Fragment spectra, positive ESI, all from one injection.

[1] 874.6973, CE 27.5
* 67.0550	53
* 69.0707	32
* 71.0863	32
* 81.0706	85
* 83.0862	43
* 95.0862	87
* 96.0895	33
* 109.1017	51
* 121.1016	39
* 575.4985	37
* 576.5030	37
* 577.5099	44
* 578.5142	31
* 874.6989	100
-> Fragments with one fitting formula: 109.1017 C8H13+, 95.0862 C7H11+, 83.0862 C6H11+, 81.0706 C6H9+, 71.0863 C5H11+, 69.0707 C5H9+, 67.0550 C5H7+. No formula scored well. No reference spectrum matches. The spectrum may be mixed. It comes off at 1139 s.

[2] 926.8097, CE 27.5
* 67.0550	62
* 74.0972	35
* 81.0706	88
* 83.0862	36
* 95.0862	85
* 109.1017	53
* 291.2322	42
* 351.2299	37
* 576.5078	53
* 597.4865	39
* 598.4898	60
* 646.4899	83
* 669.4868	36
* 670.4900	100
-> Fragments with one fitting formula: 109.1017 C8H13+, 95.0862 C7H11+, 83.0862 C6H11+, 81.0706 C6H9+, 74.0972 C4H12N+, 67.0550 C5H7+. No formula scored well. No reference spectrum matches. The spectrum may be mixed. It comes off at 1142 s.

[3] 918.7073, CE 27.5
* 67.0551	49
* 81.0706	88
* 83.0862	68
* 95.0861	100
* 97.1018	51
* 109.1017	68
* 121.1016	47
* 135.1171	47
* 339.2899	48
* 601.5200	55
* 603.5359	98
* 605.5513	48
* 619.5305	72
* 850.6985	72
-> Fragments with one fitting formula: 109.1017 C8H13+, 97.1018 C7H13+, 95.0861 C7H11+, 83.0862 C6H11+, 81.0706 C6H9+, 67.0551 C5H7+. No formula scored well. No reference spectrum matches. The spectrum may be mixed. It comes off at 1142 s.

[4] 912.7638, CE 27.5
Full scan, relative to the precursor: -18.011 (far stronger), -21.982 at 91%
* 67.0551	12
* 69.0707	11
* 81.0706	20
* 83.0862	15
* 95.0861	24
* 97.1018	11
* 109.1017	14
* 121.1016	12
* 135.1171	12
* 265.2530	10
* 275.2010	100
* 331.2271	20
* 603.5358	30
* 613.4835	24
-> Ion formula probably C57H102NO7+. It comes off at 1142 s.
Fragment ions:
613.4835: C39H65O5+
603.5358: C39H71O4+
275.2010: C18H27O2+
265.2530: C18H33O+
109.1017: C8H13+
97.1018: C7H13+
95.0861: C7H11+
83.0862: C6H11+
81.0706: C6H9+
69.0707: C5H9+
67.0551: C5H7+

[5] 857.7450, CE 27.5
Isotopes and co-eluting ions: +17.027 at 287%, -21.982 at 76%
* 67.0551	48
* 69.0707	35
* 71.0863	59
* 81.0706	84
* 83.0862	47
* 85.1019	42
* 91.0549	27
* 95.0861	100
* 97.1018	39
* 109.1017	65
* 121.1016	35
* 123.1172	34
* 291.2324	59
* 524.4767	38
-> Ion formula probably C54H98NO6+. It comes off at 1136 s.

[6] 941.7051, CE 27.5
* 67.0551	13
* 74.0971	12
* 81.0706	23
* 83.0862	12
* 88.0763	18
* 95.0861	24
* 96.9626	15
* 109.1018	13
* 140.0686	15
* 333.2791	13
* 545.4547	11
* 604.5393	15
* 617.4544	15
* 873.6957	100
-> Ion formula C59H98KO6+; adduct and structure open. This ion alone may not settle the call. It comes off at 1141 s.

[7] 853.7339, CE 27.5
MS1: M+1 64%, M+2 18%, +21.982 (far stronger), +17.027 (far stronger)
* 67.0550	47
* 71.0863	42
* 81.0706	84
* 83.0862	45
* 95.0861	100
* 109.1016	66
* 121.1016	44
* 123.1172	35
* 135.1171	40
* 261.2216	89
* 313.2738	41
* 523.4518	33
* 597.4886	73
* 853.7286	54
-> Ion formula probably C55H97O6+. It comes off at 1137 s.
Fragment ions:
853.7286: C55H97O6+ (precursor)
597.4886: C39H65O4+
523.4518: C36H59O2+
261.2216: C18H29O+
109.1016: C8H13+
95.0861: C7H11+
83.0862: C6H11+
81.0706: C6H9+
71.0863: C5H11+
67.0550: C5H7+

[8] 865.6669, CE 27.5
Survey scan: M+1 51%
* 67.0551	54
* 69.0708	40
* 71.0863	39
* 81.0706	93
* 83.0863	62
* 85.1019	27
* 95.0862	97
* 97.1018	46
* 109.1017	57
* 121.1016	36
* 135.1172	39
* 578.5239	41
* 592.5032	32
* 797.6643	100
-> Ion formula probably C53H94KO6+. Likely class: Glycerolipids. This ion alone may not settle the call. It comes off at 1136 s.
Fragment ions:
592.5032: C39H69KO+•
109.1017: C8H13+
97.1018: C7H13+
95.0862: C7H11+
85.1019: C6H13+
83.0863: C6H11+
81.0706: C6H9+
71.0863: C5H11+
69.0708: C5H9+
67.0551: C5H7+

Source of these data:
Sample origin: Homo sapiens
Mass spectrometer: Thermo Q Exactive Orbitrap
Study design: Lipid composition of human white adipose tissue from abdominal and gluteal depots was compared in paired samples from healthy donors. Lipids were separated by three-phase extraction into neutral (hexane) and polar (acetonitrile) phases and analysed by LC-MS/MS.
Sample: extract: hexane phase (neutral lipids); clinical group: healthy; material: adipose tissue; extraction phase: HEX; sample source: Abdominal WAT
Data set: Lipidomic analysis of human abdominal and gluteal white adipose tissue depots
